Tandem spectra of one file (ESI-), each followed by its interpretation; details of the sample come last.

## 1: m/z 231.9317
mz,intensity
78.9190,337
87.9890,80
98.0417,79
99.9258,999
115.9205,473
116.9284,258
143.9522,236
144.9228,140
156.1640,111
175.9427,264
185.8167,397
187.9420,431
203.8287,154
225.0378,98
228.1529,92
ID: Likely inorganic or metal-containing ion. Eluted at 4.6 min. Collision energy 57.

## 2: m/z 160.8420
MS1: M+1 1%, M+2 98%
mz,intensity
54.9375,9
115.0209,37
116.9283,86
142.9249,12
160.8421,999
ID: Likely inorganic or metal-containing ion. A better scan would help confirm this. Eluted at 4.6 min. Collision energy 57.

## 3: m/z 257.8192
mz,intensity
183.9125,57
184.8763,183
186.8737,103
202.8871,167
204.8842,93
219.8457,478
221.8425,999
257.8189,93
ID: Likely inorganic or metal-containing ion. Eluted at 4.6 min. Collision energy 57.

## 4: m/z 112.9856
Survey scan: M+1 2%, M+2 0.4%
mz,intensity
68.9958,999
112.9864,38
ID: Mass differences fit CO2 to 68.9958. Tentatively Trifluoroacetic acid, O=C(O)C(F)(F)F (C2HF3O2, [M-H]-). A better scan would help confirm this. Eluted at 4.6 min. Collision energy 57.
Chance of each structure for C2HF3O2 [M-H]-: 0.54 Trifluoroacetic acid, O=C(O)C(F)(F)F; 0.09 2,2-difluoro-2-hydroxyacetyl fluoride, O=C(F)C(O)(F)F; 0.04 difluoromethyl carbonofluoridate, O=C(F)OC(F)F; 0.33 something else

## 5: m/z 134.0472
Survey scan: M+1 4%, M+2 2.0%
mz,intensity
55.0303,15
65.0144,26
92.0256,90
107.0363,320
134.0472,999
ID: Mass differences fit HCN to 107.0363. [M-H]- of C5H5N5, probably Adenine, Nc1nc[nH]c2ncnc1-2. Eluted at 4.6 min. Collision energy 57.
Chance of each structure for C5H5N5 [M-H]-: 0.76 Adenine, Nc1nc[nH]c2ncnc1-2; 0.24 something else

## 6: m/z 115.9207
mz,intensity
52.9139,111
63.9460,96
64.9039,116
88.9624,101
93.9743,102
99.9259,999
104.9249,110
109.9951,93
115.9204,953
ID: Likely inorganic or metal-containing ion. Eluted at 4.6 min. Collision energy 57.

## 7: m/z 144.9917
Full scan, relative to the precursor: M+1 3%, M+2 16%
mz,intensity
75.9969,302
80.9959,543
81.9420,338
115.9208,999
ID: Best ion formula, uncertain: C3HF4O2-. Some main peaks are unassigned, so the spectrum may be mixed. Eluted at 4.6 min. Collision energy 57.

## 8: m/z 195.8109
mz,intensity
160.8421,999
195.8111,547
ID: Likely inorganic or metal-containing ion. A better scan would help confirm this. Eluted at 4.6 min. Collision energy 57.

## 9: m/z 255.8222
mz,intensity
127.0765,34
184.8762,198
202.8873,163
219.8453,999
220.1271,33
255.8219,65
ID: Likely inorganic or metal-containing ion. Eluted at 4.6 min. Collision energy 57.

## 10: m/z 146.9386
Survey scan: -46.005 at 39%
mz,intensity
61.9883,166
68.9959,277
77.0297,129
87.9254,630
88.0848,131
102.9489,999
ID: Likely inorganic or metal-containing ion. Eluted at 4.6 min. Collision energy 57.

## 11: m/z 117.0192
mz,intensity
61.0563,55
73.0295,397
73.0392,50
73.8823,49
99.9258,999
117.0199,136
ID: Mass differences fit CO2 to 73.0295. C4H5O4-; most likely C4H6O4 as [M-H]-. No structure assigned. The spectrum may be mixed. Eluted at 4.6 min. Collision energy 57.

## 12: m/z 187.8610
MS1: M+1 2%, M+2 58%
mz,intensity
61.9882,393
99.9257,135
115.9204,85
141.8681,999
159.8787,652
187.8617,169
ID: Likely inorganic or metal-containing ion. Eluted at 4.6 min. Collision energy 57.

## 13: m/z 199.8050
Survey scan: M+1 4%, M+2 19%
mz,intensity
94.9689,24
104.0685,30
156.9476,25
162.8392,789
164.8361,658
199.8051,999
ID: Likely inorganic or metal-containing ion. A better scan would help confirm this. Eluted at 4.6 min. Collision energy 57.

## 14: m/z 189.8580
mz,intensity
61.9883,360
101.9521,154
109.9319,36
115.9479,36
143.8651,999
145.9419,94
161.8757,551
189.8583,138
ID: Likely inorganic or metal-containing ion. A better scan would help confirm this. Eluted at 4.6 min. Collision energy 57.

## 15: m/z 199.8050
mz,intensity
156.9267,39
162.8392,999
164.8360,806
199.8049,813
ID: Likely inorganic or metal-containing ion. A better scan would help confirm this. Eluted at 4.5 min. Collision energy 57.

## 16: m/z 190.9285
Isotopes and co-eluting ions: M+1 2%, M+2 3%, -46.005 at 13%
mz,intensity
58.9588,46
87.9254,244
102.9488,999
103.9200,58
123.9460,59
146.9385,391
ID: Likely inorganic or metal-containing ion. Eluted at 4.6 min. Collision energy 57.

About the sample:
Organism: Homo sapiens; Rickettsia parkeri
Instrument: Thermo Q Exactive HF hybrid Orbitrap
Treatment: Rickettsia parkeri infection
Strain: A549
Material: A549 cells
Time: 4 days
This injection: genotype: Rickettsia parkeri & human
Dataset: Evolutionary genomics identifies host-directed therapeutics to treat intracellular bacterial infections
